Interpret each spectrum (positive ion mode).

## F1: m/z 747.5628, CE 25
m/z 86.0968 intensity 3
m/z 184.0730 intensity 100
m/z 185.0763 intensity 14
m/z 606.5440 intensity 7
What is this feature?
Ion formula probably C40H80N2O8P+. Another ion of the same compound would help confirm this. The spectrum may be mixed. Elutes at 624 s.
Annotated peaks: m/z 606.5440 C38H72NO4+; m/z 184.0730 C5H15NO4P+

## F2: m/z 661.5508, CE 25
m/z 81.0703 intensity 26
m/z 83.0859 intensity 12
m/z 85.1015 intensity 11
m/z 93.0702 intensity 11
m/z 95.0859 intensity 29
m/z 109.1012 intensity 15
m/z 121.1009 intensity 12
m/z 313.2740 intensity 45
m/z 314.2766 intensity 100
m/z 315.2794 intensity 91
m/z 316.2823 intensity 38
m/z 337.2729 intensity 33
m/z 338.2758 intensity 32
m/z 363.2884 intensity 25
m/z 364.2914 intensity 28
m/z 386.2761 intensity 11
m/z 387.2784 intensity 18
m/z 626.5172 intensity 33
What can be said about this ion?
Losses from the precursor: H2O + NH3 to 626.5172. Fragments with one fitting formula: 121.1009 C9H13+, 109.1012 C8H13+, 95.0859 C7H11+, 93.0702 C7H9+, 85.1015 C6H13+, 83.0859 C6H11+, 81.0703 C6H9+. No formula scored well. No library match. Elutes at 624 s.

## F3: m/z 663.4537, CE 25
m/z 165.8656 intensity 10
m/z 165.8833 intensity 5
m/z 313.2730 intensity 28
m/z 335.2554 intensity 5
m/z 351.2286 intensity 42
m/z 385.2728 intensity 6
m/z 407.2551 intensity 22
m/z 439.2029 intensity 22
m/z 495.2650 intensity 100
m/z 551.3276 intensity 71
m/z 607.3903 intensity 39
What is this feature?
Tentatively Tris(2,4-di-tert-butylphenyl)phosphate, CC(C)(C)c1ccc(OP(=O)(Oc2ccc(C(C)(C)C)cc2C(C)(C)C)Oc2ccc(C(C)(C)C)cc2C(C)(C)C)c(C(C)(C)C)c1 (C42H63O4P, [M+H]+). Likely class: Organic phosphoric acids and derivatives. The spectrum may be mixed. Elutes at 624 s.
Ranked candidates for C42H63O4P [M+H]+: Tris(2,4-di-tert-butylphenyl)phosphate, CC(C)(C)c1ccc(OP(=O)(Oc2ccc(C(C)(C)C)cc2C(C)(C)C)Oc2ccc(C(C)(C)C)cc2C(C)(C)C)c(C(C)(C)C)c1 (0.52); tris(3,5-ditert-butylphenyl) phosphate, CC(C)(C)c1cc(OP(=O)(Oc2cc(C(C)(C)C)cc(C(C)(C)C)c2)Oc2cc(C(C)(C)C)cc(C(C)(C)C)c2)cc(C(C)(C)C)c1 (0.04); other (0.44)
Annotated peaks: m/z 607.3903 C38H56O4P+ (loss of C4H8); m/z 551.3276 C34H48O4P+; m/z 495.2650 C30H40O4P+; m/z 439.2029 C26H32O4P+

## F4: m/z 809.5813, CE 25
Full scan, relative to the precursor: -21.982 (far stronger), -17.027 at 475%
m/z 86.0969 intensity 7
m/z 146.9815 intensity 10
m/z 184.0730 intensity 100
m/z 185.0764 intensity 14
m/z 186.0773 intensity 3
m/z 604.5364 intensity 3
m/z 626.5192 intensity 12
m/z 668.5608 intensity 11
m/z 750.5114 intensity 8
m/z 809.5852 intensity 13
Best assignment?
Ion formula probably C45H82N2O8P+. Another ion of the same compound would help confirm this. Elutes at 624 s.
Annotated peaks: m/z 809.5852 C45H82N2O8P+ (precursor); m/z 750.5114 C42H73NO8P+ (loss of C3H9N); m/z 184.0730 C5H15NO4P+; m/z 86.0969 C5H12N+

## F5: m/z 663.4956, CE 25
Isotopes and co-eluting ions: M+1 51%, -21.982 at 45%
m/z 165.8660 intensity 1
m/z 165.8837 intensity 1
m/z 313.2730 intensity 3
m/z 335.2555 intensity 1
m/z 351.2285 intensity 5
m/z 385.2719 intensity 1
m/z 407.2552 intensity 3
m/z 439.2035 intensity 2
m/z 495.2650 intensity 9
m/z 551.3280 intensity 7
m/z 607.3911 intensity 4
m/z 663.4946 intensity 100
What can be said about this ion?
Ion formula C41H68NaO5+; adduct and structure open. Another ion of the same compound would help confirm this. Elutes at 625 s.

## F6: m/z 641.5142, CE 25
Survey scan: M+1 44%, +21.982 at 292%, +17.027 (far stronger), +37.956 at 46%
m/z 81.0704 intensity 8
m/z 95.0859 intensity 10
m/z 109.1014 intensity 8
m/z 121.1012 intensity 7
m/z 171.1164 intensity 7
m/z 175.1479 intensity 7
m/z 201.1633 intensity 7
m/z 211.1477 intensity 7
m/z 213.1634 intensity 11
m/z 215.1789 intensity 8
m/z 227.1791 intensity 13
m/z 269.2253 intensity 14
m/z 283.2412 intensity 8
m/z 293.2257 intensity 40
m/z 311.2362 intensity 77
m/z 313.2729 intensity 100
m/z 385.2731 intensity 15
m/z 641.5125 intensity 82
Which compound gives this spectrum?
Ion formula C41H69O5+; adduct and structure open. Likely class: Glycerolipids. Elutes at 625 s.
Annotated peaks: m/z 641.5125 C41H69O5+ (precursor); m/z 385.2731 C25H37O3+; m/z 311.2362 C22H31O+; m/z 293.2257 C22H29+; m/z 227.1791 C17H23+; m/z 215.1789 C16H23+; m/z 213.1634 C16H21+; m/z 211.1477 C16H19+; m/z 201.1633 C15H21+; m/z 175.1479 C13H19+; m/z 171.1164 C13H15+; m/z 121.1012 C9H13+; m/z 109.1014 C8H13+; m/z 95.0859 C7H11+; m/z 81.0704 C6H9+

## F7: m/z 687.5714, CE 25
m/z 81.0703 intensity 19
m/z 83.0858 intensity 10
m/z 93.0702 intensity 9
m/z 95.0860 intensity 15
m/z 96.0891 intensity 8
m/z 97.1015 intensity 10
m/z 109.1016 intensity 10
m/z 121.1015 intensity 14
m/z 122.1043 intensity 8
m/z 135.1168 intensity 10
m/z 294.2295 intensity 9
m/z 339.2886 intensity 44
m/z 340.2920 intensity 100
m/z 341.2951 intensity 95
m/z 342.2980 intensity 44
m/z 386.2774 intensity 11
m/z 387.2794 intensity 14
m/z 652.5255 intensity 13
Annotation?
Fragments with one fitting formula: 135.1168 C10H15+, 121.1015 C9H13+, 109.1016 C8H13+, 97.1015 C7H13+, 95.0860 C7H11+, 93.0702 C7H9+, 83.0858 C6H11+, 81.0703 C6H9+. No formula scored well. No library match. Elutes at 629 s.

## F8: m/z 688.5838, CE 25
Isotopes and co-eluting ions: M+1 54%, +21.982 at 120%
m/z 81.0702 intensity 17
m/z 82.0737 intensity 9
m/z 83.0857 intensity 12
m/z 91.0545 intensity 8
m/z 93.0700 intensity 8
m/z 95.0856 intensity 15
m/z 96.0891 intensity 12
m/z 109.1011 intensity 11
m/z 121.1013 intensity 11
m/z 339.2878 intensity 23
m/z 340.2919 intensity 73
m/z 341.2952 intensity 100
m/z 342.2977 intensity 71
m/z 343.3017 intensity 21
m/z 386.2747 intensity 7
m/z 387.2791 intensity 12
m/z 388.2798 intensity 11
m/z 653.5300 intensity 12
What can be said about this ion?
Fragments with one fitting formula: 121.1013 C9H13+, 109.1011 C8H13+, 95.0856 C7H11+, 93.0700 C7H9+, 91.0545 C7H7+, 83.0857 C6H11+, 81.0702 C6H9+. No formula scored well. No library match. Elutes at 629 s.

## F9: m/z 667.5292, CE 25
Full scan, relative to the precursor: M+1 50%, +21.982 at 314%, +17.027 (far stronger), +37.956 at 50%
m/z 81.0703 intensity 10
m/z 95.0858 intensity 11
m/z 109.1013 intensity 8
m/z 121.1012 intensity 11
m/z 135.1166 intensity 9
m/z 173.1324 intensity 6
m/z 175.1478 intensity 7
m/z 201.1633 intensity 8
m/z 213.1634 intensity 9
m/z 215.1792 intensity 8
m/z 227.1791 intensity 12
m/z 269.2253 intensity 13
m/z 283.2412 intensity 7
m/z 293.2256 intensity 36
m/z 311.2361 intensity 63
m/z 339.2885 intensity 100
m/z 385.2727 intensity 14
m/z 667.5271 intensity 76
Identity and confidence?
Likely formula C43H70O5 ([M+H]+, ion C43H71O5+). Elutes at 630 s.
Annotated peaks: m/z 667.5271 C43H71O5+ (precursor); m/z 385.2727 C25H37O3+; m/z 339.2885 C21H39O3+; m/z 311.2361 C22H31O+; m/z 227.1791 C17H23+; m/z 215.1792 C16H23+; m/z 213.1634 C16H21+; m/z 201.1633 C15H21+; m/z 175.1478 C13H19+; m/z 173.1324 C13H17+; m/z 135.1166 C10H15+; m/z 121.1012 C9H13+; m/z 109.1013 C8H13+; m/z 95.0858 C7H11+; m/z 81.0703 C6H9+

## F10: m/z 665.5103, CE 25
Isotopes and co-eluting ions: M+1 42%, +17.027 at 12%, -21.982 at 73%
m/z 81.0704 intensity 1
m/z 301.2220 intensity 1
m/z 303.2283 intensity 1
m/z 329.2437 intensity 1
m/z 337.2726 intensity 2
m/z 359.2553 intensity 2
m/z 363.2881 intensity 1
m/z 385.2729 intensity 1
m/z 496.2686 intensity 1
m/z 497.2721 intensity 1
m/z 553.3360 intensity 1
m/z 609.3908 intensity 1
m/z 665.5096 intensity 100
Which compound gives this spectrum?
Ion formula probably C41H70NaO5+. Elutes at 630 s.

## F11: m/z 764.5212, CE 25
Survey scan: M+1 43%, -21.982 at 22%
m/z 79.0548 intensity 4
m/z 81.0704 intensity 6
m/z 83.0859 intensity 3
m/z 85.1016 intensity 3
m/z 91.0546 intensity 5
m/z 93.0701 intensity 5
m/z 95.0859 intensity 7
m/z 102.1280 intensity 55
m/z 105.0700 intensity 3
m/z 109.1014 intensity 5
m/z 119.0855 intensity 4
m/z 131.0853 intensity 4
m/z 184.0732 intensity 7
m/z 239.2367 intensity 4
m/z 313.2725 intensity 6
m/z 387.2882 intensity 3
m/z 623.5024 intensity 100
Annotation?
Ion formula C43H75NO8P+; adduct and structure open. Elutes at 631 s.

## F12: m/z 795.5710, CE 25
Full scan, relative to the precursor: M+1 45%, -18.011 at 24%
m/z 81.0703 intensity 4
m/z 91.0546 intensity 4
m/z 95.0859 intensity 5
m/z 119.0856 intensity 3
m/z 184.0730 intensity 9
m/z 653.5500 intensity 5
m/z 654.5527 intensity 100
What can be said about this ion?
Ion formula C45H81NO8P+; adduct and structure open. Likely class: Glycerophospholipids. The selected precursor is its M+1 isotope peak. Elutes at 631 s.

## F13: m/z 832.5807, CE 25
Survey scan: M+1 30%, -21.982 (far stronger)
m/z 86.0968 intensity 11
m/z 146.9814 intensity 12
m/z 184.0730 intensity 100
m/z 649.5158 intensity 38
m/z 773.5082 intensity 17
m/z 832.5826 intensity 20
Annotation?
Ion formula probably C46H84NNaO8P+. Likely class: Glycerophospholipids. Elutes at 631 s.
Annotated peaks: m/z 832.5826 C46H84NNaO8P+ (precursor); m/z 773.5082 C43H75NaO8P+ (loss of C3H9N); m/z 146.9814 C2H5NaO4P+; m/z 86.0968 C5H12N+

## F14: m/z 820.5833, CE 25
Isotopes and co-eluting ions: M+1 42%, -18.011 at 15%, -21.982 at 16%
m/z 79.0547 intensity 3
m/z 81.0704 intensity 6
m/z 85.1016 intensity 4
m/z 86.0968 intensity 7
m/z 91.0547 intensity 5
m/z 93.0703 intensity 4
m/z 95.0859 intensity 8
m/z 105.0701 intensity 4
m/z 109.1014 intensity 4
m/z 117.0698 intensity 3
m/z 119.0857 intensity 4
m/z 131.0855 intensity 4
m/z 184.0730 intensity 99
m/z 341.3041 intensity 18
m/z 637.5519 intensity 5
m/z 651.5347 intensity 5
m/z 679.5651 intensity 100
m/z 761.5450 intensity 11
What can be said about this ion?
Ion formula C47H83NO8P+; adduct and structure open. Elutes at 631 s.

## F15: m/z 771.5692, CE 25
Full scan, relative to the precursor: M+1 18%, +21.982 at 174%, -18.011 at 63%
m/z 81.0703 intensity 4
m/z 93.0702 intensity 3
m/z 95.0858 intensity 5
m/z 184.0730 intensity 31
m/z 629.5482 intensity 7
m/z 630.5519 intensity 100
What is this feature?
Ion formula C43H81NO8P+; adduct and structure open. Likely class: Glycerophospholipids. The selected precursor is its M+1 isotope peak. Elutes at 633 s.

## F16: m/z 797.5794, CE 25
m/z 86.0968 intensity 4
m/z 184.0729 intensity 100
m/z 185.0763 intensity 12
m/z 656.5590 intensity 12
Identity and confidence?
Ion formula probably C44H82N2O8P+. The spectrum may be mixed. Elutes at 633 s.
Annotated peaks: m/z 184.0729 C5H15NO4P+

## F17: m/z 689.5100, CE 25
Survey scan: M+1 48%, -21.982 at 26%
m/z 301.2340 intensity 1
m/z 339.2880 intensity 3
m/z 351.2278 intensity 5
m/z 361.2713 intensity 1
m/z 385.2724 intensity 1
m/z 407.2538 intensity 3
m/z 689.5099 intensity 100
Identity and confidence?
Ion formula probably C43H70NaO5+. Another ion of the same compound would help confirm this. Elutes at 634 s.

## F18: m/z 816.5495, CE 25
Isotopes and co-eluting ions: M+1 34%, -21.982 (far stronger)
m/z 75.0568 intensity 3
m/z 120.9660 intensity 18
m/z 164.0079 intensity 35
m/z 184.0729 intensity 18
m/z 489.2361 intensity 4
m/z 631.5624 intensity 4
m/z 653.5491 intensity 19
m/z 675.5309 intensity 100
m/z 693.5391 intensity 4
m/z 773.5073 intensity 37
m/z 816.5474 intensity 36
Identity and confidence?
Ion formula C45H80NNaO8P+; adduct and structure open. Elutes at 634 s.

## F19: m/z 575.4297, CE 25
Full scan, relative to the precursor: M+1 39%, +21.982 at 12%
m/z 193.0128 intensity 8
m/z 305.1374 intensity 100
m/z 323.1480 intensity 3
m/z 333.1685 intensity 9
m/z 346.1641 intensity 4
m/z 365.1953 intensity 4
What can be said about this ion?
Ion formula probably C35H59O6+. The call may need more than this one scan. Elutes at 635 s.

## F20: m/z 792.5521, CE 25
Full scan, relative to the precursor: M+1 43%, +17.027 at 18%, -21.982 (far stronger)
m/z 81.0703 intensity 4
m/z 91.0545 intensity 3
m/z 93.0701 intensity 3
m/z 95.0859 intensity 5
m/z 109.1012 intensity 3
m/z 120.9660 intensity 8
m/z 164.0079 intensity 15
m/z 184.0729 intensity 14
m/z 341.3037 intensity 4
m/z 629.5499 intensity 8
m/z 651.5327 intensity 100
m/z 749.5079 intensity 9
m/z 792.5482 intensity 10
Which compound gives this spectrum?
Ion formula probably C43H80NNaO8P+. Likely class: Glycerophospholipids. Elutes at 636 s.
Annotated peaks: m/z 792.5482 C43H80NNaO8P+ (precursor); m/z 749.5079 C41H75NaO8P+ (loss of C2H5N); m/z 651.5327 C41H72NaO4+; m/z 164.0079 C2H8NNaO4P+; m/z 95.0859 C7H11+

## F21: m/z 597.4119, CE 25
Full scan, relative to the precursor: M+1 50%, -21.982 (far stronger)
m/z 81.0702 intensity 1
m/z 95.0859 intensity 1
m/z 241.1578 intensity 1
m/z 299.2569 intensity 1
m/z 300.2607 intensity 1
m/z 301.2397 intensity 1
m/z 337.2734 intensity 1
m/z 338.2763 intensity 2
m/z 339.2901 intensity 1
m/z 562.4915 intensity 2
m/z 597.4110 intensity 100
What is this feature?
Ion formula C35H58NaO6+; adduct and structure open. Another ion of the same compound would help confirm this. Elutes at 637 s.

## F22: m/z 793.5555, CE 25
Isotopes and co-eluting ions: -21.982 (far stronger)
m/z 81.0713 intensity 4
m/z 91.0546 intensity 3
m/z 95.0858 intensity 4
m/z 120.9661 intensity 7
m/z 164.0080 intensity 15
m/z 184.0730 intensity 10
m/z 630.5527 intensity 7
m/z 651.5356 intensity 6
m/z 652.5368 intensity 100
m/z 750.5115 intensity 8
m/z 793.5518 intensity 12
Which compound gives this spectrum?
Ion formula C45H79NO8P+; adduct and structure open. Likely class: Glycerophospholipids. The selected precursor is its M+1 isotope peak. Elutes at 638 s.

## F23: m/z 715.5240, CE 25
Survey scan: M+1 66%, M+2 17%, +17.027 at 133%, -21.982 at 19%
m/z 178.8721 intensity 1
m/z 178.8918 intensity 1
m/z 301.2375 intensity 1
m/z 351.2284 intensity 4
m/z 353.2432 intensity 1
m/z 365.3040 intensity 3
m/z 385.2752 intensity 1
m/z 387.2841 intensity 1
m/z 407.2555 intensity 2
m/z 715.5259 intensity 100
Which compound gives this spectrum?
Ion formula probably C45H72NaO5+. Another ion of the same compound would help confirm this. Elutes at 638 s.

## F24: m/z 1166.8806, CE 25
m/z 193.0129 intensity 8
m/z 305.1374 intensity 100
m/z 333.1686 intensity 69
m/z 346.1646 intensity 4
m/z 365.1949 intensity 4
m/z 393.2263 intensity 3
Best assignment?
Ion formula C70H120NO12+; adduct and structure open. Another ion of the same compound would help confirm this. Elutes at 639 s.

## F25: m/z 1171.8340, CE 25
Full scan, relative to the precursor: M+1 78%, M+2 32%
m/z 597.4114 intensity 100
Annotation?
Ion formula C70H116NaO12+; adduct and structure open. Another ion of the same compound would help confirm this. Some main peaks are unassigned, so the spectrum may be mixed. Elutes at 639 s.

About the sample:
Source: Mus musculus
Mass spectrometer: Thermo Q Exactive Plus Orbitrap
Method: positive mode, reversed phase C18
Genotype: wild type
Material: liver
Treatment: 24 h fasting, no NAC
Sample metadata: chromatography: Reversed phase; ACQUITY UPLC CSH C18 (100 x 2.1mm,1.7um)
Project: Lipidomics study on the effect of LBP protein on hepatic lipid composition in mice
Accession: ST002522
